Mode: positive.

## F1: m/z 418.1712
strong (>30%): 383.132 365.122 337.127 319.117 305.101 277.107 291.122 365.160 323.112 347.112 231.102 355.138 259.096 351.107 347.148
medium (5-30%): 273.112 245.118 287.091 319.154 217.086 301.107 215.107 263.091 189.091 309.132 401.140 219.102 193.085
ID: Ion C18H28NO10+, likely [M+NH4]+ of C18H24O10; structure open. Retention 249 s.

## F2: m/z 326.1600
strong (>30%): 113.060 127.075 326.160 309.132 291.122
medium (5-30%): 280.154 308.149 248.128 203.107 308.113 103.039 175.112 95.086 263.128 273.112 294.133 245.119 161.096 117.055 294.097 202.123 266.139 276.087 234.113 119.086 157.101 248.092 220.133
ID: Ion C16H24NO6+, likely [M+H]+ of C16H23NO6; structure open. Estimated probability 0.85. Retention 256 s.
Peak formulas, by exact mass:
95.086 C7H11+
103.039 C4H7O3+
113.060 C6H9O2+
117.055 C5H9O3+
119.086 C9H11+
127.075 C7H11O2+
157.101 C12H13+
161.096 C11H13O+
175.112 C12H15O+
202.123 C13H16NO+
203.107 C13H15O2+
220.133 C13H18NO2+
234.113 C13H16NO3+ (C3H8O3 lost)
248.092 C13H14NO4+ (C3H10O2 lost)
248.128 C14H18NO3+ (C2H6O3 lost)
263.128 C15H19O4+ (CH5NO2 lost)
266.139 C14H20NO4+ (C2H4O2 lost)
273.112 C16H17O4+ (2 H2O + NH3 lost)
280.154 C15H22NO4+ (CH2O2 lost)
291.122 C16H19O5+ (H2O + NH3 lost)
294.133 C15H20NO5+ (CH4O lost)
308.149 C16H22NO5+ (H2O lost)
326.160 C16H24NO6+ precursor

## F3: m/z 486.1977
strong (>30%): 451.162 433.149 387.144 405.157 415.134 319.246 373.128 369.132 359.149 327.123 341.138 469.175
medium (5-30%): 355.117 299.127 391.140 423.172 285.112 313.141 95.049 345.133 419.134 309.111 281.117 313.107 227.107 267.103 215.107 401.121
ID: Ion formula C22H32NO11+; adduct and structure open. Retention 262 s.

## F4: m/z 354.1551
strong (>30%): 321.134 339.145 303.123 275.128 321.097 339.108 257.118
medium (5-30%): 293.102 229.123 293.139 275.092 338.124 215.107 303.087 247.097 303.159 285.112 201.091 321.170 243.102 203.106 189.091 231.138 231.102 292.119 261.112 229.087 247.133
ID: Ion formula probably C17H24NO7+. Estimated probability 0.81. Retention 234 s.
Peak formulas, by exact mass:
189.091 C12H13O2+
201.091 C13H13O2+
203.106 C13H15O2+
215.107 C14H15O2+
229.123 C15H17O2+
231.102 C14H15O3+
231.138 C15H19O2+
243.102 C15H15O3+
247.097 C14H15O4+
247.133 C15H19O3+
257.118 C16H17O3+ (CH7NO4 lost)
261.112 C15H17O4+ (C2H7NO3 lost)
275.092 C15H15O5+ (C2H9NO2 lost)
275.128 C16H19O4+ (CH5NO3 lost)
292.119 C15H18NO5+ (C2H6O2 lost)
293.102 C15H17O6+ (C2H7NO lost)
293.139 C16H21O5+ (CH3NO2 lost)
338.124 C16H20NO7+ (CH4 lost)

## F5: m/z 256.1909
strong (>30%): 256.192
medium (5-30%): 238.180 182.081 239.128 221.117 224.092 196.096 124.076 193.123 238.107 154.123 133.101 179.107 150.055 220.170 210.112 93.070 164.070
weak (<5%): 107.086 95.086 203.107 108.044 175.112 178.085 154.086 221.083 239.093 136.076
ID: Ion formula probably C14H26NO3+. Retention 266 s.

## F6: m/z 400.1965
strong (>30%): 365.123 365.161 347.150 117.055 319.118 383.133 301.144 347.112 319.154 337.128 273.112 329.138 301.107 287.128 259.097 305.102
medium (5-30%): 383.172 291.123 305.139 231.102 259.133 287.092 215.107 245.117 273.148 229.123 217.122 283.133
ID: Ion C19H30NO8+, likely [M+NH4]+ of C19H26O8; structure open. Estimated probability 0.97. Retention 273 s.
Peak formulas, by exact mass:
117.055 C5H9O3+
215.107 C14H15O2+
217.122 C14H17O2+
259.133 C16H19O3+
273.112 C16H17O4+
273.148 C17H21O3+
283.133 C18H19O3+
287.092 C16H15O5+
287.128 C17H19O4+
291.123 C16H19O5+
301.107 C17H17O5+ (C2H13NO3 lost)
301.144 C18H21O4+ (CH9NO4 lost)
305.102 C16H17O6+ (C3H13NO2 lost)
305.139 C17H21O5+ (C2H9NO3 lost)
319.118 C17H19O6+ (C2H11NO2 lost)
319.154 C18H23O5+ (CH7NO3 lost)
329.138 C19H21O5+ (H9NO3 lost)
337.128 C17H21O7+ (C2H9NO lost)
347.150 C19H23O6+ (2 H2O + NH3 lost)
365.161 C19H25O7+ (H2O + NH3 lost)

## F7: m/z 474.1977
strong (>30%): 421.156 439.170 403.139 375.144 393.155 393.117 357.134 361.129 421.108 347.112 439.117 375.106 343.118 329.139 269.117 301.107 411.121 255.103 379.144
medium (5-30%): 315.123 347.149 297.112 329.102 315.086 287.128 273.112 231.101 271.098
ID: Ion C21H32NO11+, likely [M+NH4]+ of C21H28O11; structure open. Estimated probability 0.93. Retention 236 s.
Peak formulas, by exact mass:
231.101 C14H15O3+
297.112 C18H17O4+
315.123 C18H19O5+
329.102 C18H17O6+
329.139 C19H21O5+
343.118 C19H19O6+
347.112 C18H19O7+
347.149 C19H23O6+
357.134 C20H21O6+
361.129 C19H21O7+
375.144 C20H23O7+ (CH9NO4 lost)
393.117 C19H21O9+ (C2H11NO2 lost)
393.155 C20H25O8+ (CH7NO3 lost)
403.139 C21H23O8+ (H9NO3 lost)

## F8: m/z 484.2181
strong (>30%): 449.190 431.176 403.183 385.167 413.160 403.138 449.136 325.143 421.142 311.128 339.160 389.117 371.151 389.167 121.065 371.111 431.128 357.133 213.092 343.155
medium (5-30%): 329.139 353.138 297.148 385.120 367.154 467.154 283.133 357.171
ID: Ion formula C23H34NO10+; adduct and structure open. Retention 299 s.

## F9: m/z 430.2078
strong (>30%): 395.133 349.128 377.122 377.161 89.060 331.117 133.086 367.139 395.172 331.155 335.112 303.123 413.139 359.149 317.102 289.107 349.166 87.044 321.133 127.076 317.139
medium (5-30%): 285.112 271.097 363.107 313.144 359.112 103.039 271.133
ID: Ion C20H32NO9+, likely [M+NH4]+ of C20H28O9; structure open. Estimated probability 0.74. Retention 268 s.
Peak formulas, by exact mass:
87.044 C4H7O2+
89.060 C4H9O2+
103.039 C4H7O3+
127.076 C7H11O2+
271.133 C17H19O3+
285.112 C17H17O4+
303.123 C17H19O5+
313.144 C19H21O4+
317.102 C17H17O6+
317.139 C18H21O5+
321.133 C17H21O6+
331.117 C18H19O6+ (C2H13NO3 lost)
331.155 C19H23O5+ (CH9NO4 lost)
335.112 C17H19O7+ (C3H13NO2 lost)
349.128 C18H21O7+ (C2H11NO2 lost)
349.166 C19H25O6+ (CH7NO3 lost)
359.149 C20H23O6+ (H9NO3 lost)
367.139 C18H23O8+ (C2H9NO lost)
377.161 C20H25O7+ (2 H2O + NH3 lost)

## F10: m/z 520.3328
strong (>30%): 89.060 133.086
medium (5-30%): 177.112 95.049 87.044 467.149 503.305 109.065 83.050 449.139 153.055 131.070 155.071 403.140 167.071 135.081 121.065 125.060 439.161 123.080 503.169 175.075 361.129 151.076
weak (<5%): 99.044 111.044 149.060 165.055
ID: Ion formula probably C22H50NO12+. Another ion of the same compound would help confirm this. Estimated probability 0.74. Retention 250 s.
Peak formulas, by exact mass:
83.050 C5H7O+
87.044 C4H7O2+
89.060 C4H9O2+
95.049 C6H7O+
99.044 C5H7O2+
109.065 C7H9O+
111.044 C6H7O2+
121.065 C8H9O+
123.080 C8H11O+
125.060 C7H9O2+
131.070 C6H11O3+
135.081 C9H11O+
149.060 C9H9O2+
151.076 C9H11O2+
153.055 C8H9O3+
155.071 C8H11O3+
165.055 C9H9O3+
167.071 C9H11O3+
175.075 C11H11O2+
177.112 C8H17O4+

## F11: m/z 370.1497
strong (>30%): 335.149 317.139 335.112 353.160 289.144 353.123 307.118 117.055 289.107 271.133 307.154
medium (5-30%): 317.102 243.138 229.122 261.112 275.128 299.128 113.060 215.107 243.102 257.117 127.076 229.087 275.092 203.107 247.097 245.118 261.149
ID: Ion C17H24NO8+, likely [M+NH4]+ of C17H20O8; structure open. Estimated probability 0.86. Retention 283 s.
Peak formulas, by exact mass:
113.060 C6H9O2+
117.055 C5H9O3+
127.076 C7H11O2+
203.107 C13H15O2+
215.107 C14H15O2+
229.087 C14H13O3+
229.122 C15H17O2+
243.102 C15H15O3+
243.138 C16H19O2+
245.118 C15H17O3+
247.097 C14H15O4+
257.117 C16H17O3+
261.112 C15H17O4+
261.149 C16H21O3+
275.092 C15H15O5+ (C2H9NO3 lost)
275.128 C16H19O4+ (CH5NO4 lost)
289.107 C16H17O5+ (CH7NO3 lost)
307.118 C16H19O6+ (CH5NO2 lost)
317.102 C17H17O6+ (2 H2O + NH3 lost)
335.112 C17H19O7+ (H2O + NH3 lost)
353.123 C17H21O8+ (NH3 lost)

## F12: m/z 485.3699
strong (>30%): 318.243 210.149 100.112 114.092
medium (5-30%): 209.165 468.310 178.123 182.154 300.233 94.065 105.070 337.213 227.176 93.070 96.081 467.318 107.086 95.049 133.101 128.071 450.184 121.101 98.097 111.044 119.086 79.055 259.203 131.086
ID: Ion C25H49N4O5+, likely [M+H]+ of C25H48N4O5; structure open. This scan alone may not settle the call. Estimated probability 0.88. Retention 261 s.
Peak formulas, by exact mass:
79.055 C6H7+
93.070 C7H9+
94.065 C6H8N+
95.049 C6H7O+
96.081 C6H10N+
98.097 C6H12N+
100.112 C6H14N+
105.070 C8H9+
107.086 C8H11+
111.044 C6H7O2+
114.092 C6H12NO+
119.086 C9H11+
121.101 C9H13+
128.071 C6H10NO2+
131.086 C10H11+
178.123 C11H16NO+
182.154 C11H20NO+
209.165 C12H21N2O+
210.149 C12H20NO2+
227.176 C12H23N2O2+
259.203 C13H27N2O3+

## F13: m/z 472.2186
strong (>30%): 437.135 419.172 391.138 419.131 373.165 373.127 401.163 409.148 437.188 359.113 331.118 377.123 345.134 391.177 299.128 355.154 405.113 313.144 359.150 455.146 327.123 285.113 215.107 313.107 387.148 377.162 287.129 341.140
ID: Ion C22H34NO10+, likely [M+NH4]+ of C22H30O10; structure open. Retention 282 s.

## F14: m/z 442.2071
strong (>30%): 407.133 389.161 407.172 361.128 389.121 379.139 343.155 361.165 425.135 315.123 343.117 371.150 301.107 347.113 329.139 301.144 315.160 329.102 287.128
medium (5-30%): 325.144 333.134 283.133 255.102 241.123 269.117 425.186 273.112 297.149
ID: Ion C21H32NO9+, likely [M+NH4]+ of C21H28O9; structure open. Estimated probability 0.92. Retention 281 s.
Peak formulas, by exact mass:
241.123 C16H17O2+
283.133 C18H19O3+
297.149 C19H21O3+
301.144 C18H21O4+
315.123 C18H19O5+
315.160 C19H23O4+
325.144 C20H21O4+
329.102 C18H17O6+
329.139 C19H21O5+
333.134 C18H21O6+
343.117 C19H19O6+ (C2H13NO3 lost)
343.155 C20H23O5+ (CH9NO4 lost)
347.113 C18H19O7+ (C3H13NO2 lost)
361.128 C19H21O7+ (C2H11NO2 lost)
361.165 C20H25O6+ (CH7NO3 lost)
371.150 C21H23O6+ (H9NO3 lost)
379.139 C19H23O8+ (C2H9NO lost)
389.161 C21H25O7+ (2 H2O + NH3 lost)

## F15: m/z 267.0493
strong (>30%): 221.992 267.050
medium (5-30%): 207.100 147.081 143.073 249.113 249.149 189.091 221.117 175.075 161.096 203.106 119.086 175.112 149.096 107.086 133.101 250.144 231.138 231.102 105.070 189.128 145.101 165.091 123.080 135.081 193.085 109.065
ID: Ion C12H16BrN2+, likely [M+H]+ of C12H15BrN2; structure open. Retention 300 s.

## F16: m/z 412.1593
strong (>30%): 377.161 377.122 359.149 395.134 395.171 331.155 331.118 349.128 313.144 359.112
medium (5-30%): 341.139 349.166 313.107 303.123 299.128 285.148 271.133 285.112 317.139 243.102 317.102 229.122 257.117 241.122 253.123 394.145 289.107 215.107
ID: Ion C19H26NO9+, likely [M+NH4]+ of C19H22O9; structure open. Estimated probability 0.91. Retention 273 s.
Peak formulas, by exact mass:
215.107 C14H15O2+
229.122 C15H17O2+
241.122 C16H17O2+
243.102 C15H15O3+
253.123 C17H17O2+
257.117 C16H17O3+
271.133 C17H19O3+
285.112 C17H17O4+
285.148 C18H21O3+
289.107 C16H17O5+
299.128 C18H19O4+
303.123 C17H19O5+
313.107 C18H17O5+ (CH9NO4 lost)
317.102 C17H17O6+ (C2H9NO3 lost)
317.139 C18H21O5+ (CH5NO4 lost)
331.118 C18H19O6+ (CH7NO3 lost)
349.128 C18H21O7+ (CH5NO2 lost)
359.112 C19H19O7+ (2 H2O + NH3 lost)
395.134 C19H23O9+ (NH3 lost)

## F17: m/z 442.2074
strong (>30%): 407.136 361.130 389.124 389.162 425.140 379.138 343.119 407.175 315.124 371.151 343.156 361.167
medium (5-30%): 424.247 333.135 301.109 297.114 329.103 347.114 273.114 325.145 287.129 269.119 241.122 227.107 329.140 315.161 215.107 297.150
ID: Ion formula C21H32NO9+; adduct and structure open. This scan alone may not settle the call. Retention 256 s.

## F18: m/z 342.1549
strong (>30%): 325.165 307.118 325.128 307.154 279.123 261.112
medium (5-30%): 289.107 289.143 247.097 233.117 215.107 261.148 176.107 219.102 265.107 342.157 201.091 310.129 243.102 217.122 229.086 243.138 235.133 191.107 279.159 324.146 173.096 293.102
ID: Ion C16H24NO7+, likely [M+NH4]+ of C16H20O7; structure open. Estimated probability 0.97. Retention 292 s.
Peak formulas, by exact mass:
173.096 C12H13O+
176.107 C11H14NO+
191.107 C12H15O2+
201.091 C13H13O2+
215.107 C14H15O2+
217.122 C14H17O2+
219.102 C13H15O3+
229.086 C14H13O3+
233.117 C14H17O3+
235.133 C14H19O3+
243.102 C15H15O3+ (CH9NO4 lost)
247.097 C14H15O4+ (C2H9NO3 lost)
261.112 C15H17O4+ (CH7NO3 lost)
265.107 C14H17O5+ (C2H7NO2 lost)
279.123 C15H19O5+ (CH5NO2 lost)
289.107 C16H17O5+ (2 H2O + NH3 lost)
293.102 C15H17O6+ (CH7NO lost)
307.118 C16H19O6+ (H2O + NH3 lost)
310.129 C15H20NO6+ (CH4O lost)
325.128 C16H21O7+ (NH3 lost)
342.157 C16H24NO7+ precursor

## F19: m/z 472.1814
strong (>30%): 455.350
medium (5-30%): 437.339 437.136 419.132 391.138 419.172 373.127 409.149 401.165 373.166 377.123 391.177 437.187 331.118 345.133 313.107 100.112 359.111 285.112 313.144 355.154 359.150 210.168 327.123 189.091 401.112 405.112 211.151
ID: Ion C21H30NO11+, likely [M+NH4]+ of C21H26O11; structure open. Much of the strong signal is not assigned to this ion. Retention 274 s.

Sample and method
Source given for the study: Ocean Environmental Samples
Acquired on: Q Exactive
Study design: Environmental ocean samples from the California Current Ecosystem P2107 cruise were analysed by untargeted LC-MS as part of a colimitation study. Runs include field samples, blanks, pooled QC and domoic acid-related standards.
Method: Q Exactive
Dataset: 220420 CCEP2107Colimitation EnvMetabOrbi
Tags: Ocean
MassIVE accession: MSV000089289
